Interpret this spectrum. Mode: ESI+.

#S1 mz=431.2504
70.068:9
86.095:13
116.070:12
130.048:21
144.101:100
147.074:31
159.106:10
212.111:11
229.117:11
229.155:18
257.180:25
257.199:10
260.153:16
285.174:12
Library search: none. No formula scored well. By mass alone: 116.070 C5H10NO2+, 86.095 C5H12N+. Retention time: 2.4 min.

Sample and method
Source given for the study: vinegar
Instrument: Agilent 5977B,  TripleTOF5600
This injection: material: commercial vinegar
Project: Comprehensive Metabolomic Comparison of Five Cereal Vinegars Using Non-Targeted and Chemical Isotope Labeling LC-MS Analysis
